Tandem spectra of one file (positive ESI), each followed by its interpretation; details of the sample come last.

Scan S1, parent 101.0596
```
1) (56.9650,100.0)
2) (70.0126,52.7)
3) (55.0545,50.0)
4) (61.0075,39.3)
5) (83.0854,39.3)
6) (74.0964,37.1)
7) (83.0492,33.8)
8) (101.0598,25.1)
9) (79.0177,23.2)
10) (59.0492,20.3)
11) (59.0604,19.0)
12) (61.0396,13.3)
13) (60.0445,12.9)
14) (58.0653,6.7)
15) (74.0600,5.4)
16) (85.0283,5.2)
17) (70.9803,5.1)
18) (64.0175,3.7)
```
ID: C5H9O2+; most likely C5H8O2 as [M+H]+. No structure assigned. Some main peaks are unassigned, so the spectrum may be mixed. tR 509 s.

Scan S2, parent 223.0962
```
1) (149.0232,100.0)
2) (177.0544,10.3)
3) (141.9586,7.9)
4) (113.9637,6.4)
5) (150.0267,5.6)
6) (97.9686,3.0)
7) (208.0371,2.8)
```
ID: [M+H]+ of C12H14O4; best candidate, uncertain: Diethyl phthalate, CCOC(=O)c1ccccc1C(=O)OCC. (p = 0.63). tR 503 s.
Chance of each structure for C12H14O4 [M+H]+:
Diethyl phthalate, CCOC(=O)c1ccccc1C(=O)OCC: 0.63
something else: 0.37

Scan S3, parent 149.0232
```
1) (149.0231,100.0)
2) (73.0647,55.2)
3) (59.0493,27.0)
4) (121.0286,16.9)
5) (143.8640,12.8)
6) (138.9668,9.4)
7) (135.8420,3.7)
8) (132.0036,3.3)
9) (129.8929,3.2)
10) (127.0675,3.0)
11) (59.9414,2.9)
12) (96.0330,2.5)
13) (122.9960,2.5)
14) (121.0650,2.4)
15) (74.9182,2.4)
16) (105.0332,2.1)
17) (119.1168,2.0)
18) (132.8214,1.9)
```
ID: Best ion formula, uncertain: C8H5O3+. May be an in-source fragment. tR 510 s.

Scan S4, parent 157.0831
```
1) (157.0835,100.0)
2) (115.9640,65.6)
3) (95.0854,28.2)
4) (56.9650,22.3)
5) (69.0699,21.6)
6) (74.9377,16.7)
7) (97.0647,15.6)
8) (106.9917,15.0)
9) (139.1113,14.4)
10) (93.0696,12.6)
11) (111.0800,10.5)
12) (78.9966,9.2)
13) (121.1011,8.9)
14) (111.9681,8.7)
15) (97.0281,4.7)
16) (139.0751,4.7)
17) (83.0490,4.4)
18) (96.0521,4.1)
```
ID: Best ion formula, uncertain: C6H14NaO3+. The call may need more than this one scan. Some main peaks are unassigned, so the spectrum may be mixed. tR 510 s.

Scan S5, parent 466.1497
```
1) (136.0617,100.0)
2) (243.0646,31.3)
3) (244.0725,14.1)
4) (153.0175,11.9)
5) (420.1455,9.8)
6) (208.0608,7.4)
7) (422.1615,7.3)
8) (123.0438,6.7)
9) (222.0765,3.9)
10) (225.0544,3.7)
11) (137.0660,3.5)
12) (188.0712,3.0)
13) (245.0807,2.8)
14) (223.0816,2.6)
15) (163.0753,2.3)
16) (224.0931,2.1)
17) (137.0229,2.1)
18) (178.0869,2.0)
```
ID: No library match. Formula: undetermined. Small ions: 136.0617 C5H6N5+, 123.0438 C7H7O2+. Often a marker: 136.0617 (protonated adenine); isomers are possible. tR 495 s.

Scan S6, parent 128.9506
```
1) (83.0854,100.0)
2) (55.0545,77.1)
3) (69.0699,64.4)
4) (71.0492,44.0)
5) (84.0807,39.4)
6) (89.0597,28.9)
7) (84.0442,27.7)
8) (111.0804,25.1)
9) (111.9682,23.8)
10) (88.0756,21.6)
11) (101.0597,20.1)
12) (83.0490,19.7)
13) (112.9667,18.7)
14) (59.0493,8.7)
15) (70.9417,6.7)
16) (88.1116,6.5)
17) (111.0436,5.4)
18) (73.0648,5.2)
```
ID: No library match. Formula: undetermined. tR 496 s.

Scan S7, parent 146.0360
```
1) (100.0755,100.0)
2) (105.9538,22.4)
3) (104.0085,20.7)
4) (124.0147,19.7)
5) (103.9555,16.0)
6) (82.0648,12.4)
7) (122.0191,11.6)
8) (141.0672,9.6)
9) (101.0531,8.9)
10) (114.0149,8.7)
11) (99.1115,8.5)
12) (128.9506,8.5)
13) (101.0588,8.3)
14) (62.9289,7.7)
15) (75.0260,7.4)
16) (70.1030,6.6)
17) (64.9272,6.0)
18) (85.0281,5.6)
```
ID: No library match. Formula: undetermined. Small ions: 82.0648 C5H8N+. tR 501 s.

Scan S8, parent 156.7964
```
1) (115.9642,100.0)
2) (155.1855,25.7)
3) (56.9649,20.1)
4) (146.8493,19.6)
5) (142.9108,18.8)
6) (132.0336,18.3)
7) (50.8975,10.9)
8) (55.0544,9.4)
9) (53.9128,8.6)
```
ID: Likely inorganic or metal-containing ion. (p = 0.65). tR 501 s.

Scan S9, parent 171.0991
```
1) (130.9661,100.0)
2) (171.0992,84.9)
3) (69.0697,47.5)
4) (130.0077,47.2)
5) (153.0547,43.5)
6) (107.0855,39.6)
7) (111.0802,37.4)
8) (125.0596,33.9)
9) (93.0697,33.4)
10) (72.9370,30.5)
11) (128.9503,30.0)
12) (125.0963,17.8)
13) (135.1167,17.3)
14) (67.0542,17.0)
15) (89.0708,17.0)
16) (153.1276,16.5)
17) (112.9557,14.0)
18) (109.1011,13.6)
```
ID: Composition C7H16NaO3+; not identified further. Another ion of the same compound would help confirm this. Some main peaks are unassigned, so the spectrum may be mixed. tR 507 s.

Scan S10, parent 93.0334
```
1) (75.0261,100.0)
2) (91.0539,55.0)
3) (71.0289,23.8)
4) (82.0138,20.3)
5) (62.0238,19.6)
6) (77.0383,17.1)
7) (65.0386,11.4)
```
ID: Best ion formula, uncertain: C6H5O+. Another ion of the same compound would help confirm this. tR 501 s.

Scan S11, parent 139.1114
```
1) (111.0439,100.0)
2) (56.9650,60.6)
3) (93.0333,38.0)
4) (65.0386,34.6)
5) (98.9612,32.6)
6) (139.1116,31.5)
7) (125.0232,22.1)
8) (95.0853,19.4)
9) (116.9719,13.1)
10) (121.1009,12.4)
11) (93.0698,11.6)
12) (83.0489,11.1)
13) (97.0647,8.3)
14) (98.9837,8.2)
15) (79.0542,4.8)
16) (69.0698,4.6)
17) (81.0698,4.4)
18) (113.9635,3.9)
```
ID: Composition C9H15O+; not identified further. Some main peaks are unassigned, so the spectrum may be mixed. tR 511 s.

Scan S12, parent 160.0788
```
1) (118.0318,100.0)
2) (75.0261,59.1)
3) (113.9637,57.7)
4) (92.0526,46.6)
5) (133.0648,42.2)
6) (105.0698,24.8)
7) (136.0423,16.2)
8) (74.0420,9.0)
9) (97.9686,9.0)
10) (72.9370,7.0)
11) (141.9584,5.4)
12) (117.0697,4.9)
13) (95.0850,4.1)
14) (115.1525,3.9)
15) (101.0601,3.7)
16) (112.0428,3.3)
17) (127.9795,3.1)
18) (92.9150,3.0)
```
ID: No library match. Formula: undetermined. Losses from the precursor: C3H6 to 118.0318. tR 500 s.

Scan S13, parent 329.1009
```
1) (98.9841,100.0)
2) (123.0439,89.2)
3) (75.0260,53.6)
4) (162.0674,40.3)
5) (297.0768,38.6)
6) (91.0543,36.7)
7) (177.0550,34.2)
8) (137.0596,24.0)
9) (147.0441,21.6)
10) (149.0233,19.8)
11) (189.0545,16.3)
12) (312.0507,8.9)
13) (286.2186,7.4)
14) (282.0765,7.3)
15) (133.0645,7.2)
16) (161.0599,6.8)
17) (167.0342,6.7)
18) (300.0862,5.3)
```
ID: C18H17O6+; most likely C18H16O6 as [M+H]+. No structure assigned. (p = 0.74). tR 511 s.

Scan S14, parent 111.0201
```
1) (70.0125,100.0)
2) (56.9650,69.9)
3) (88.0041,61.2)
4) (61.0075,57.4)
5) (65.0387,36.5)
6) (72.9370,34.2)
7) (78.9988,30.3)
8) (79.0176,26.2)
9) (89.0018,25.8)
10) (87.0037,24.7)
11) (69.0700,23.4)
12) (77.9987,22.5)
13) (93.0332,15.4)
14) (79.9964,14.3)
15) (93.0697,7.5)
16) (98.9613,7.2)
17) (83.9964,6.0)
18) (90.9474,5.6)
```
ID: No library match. Formula: undetermined. tR 504 s.

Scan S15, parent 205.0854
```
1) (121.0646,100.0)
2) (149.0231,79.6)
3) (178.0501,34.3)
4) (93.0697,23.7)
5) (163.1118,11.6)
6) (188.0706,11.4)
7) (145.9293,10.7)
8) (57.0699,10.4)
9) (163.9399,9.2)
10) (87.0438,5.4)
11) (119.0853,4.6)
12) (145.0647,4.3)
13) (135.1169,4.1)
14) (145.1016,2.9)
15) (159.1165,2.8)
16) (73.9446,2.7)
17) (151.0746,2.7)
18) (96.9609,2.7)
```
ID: Best ion formula, uncertain: C12H13O3+. (p = 0.81). tR 511 s.

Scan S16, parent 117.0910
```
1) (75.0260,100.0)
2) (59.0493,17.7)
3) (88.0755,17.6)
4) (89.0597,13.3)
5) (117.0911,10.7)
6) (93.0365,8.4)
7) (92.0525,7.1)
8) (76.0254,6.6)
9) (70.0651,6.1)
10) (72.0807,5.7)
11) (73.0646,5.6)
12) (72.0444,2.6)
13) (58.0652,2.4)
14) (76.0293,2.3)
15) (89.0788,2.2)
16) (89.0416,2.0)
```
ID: Best ion formula, uncertain: C6H13O2+. Another ion of the same compound would help confirm this. Some main peaks are unassigned, so the spectrum may be mixed. tR 497 s.

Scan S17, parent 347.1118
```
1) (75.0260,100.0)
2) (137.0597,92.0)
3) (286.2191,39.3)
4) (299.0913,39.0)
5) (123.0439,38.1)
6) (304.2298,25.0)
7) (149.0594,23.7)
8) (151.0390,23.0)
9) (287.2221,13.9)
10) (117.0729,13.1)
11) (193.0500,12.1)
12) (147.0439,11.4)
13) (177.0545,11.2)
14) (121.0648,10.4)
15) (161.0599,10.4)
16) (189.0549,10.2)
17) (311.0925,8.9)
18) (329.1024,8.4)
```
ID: C18H19O7+; most likely C18H18O7 as [M+H]+. No structure assigned. (p = 0.81). tR 510 s.

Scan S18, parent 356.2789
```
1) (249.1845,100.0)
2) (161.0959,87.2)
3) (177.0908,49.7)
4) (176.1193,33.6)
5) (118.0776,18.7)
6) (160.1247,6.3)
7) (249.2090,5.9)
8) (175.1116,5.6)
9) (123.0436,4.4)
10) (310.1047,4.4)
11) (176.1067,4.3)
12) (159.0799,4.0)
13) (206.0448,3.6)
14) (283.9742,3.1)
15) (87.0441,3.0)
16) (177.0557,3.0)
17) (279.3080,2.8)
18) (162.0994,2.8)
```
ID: Best ion formula, uncertain: C20H38NO4+. (p = 0.78). tR 509 s.

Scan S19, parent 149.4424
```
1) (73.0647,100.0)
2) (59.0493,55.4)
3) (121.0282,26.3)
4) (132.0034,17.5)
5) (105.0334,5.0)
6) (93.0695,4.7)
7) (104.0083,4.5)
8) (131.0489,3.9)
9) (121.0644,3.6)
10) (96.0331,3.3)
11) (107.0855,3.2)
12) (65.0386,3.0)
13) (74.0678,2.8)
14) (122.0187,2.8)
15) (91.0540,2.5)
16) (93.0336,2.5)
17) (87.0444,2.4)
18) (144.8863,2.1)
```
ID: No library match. Formula: undetermined. tR 502 s.

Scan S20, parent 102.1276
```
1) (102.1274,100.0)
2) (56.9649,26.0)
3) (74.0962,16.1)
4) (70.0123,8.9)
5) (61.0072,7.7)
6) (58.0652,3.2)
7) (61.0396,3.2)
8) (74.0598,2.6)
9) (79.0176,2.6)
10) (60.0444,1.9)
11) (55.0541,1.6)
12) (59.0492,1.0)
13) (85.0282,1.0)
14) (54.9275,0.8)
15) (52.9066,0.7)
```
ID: Composition C6H16N+; not identified further. tR 508 s.

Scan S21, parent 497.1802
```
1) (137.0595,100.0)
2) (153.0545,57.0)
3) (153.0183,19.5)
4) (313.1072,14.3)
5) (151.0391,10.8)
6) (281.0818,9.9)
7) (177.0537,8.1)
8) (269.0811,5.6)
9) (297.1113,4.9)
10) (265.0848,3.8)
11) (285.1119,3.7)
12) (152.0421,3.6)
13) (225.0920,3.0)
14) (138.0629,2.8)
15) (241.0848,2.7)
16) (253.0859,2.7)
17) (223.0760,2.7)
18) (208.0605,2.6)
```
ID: Best ion formula, uncertain: C27H29O9+. (p = 0.51). tR 510 s.

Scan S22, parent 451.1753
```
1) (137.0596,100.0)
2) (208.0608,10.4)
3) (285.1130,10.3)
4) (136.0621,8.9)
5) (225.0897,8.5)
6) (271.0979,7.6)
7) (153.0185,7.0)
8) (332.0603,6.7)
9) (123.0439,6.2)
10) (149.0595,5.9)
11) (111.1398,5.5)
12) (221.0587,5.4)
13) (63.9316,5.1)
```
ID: C26H27O7+; most likely C26H26O7 as [M+H]+. No structure assigned. (p = 0.82). tR 497 s.
Chance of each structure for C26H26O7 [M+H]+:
COc1cc(C2Oc3cc(OCCO)c4c(c3CC2O)CCc2cc(O)ccc2-4)ccc1O: 0.38
something else: 0.62

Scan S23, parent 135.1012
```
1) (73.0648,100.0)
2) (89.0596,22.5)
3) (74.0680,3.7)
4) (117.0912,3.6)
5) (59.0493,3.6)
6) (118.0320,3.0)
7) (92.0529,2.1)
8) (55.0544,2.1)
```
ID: [M+H]+ of C6H14O3, probably 2-(2-Ethoxyethoxy)ethanol, CCOCCOCCO. Likely class: Organooxygen compounds. (p = 0.80). tR 506 s.
Chance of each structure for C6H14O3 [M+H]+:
2-(2-Ethoxyethoxy)ethanol, CCOCCOCCO: 0.80
something else: 0.20

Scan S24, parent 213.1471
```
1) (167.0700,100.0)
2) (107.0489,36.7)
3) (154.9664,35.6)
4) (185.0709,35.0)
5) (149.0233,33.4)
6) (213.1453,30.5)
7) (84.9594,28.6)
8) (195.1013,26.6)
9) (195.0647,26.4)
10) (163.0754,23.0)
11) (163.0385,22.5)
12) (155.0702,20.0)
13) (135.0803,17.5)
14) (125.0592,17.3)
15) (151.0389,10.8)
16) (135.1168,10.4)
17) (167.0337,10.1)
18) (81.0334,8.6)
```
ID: Best ion formula, uncertain: C10H22NaO3+. Another ion of the same compound would help confirm this. Some main peaks are unassigned, so the spectrum may be mixed. tR 499 s.

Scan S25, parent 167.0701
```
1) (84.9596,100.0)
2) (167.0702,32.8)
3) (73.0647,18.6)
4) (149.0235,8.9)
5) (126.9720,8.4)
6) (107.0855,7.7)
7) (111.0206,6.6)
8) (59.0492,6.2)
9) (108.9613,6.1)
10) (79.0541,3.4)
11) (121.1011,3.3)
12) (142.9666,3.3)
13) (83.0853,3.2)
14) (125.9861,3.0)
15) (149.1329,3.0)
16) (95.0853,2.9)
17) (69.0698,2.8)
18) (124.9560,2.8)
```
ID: Composition C9H11O3+; not identified further. May be an in-source fragment. Some main peaks are unassigned, so the spectrum may be mixed. tR 508 s.

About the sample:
Organisms in the study include: Aspergillaceae sp., Meruliaceae sp.
Instrument: Q Exactive Plus
Study design: Thirty wood species were naturally inoculated, wetted and held at high humidity to study microbial growth. Ethanol swab extracts of the microbial growth (SE) and methanol/water extracts of unwetted wood shavings (WS) were analysed by LC-MS/MS to relate wood chemistry to microbial growth.
Extract: 50/50 methanol/water
Material: unwetted wood shavings
Data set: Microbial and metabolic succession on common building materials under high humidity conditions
Tags: metabolomics, built environment, wood
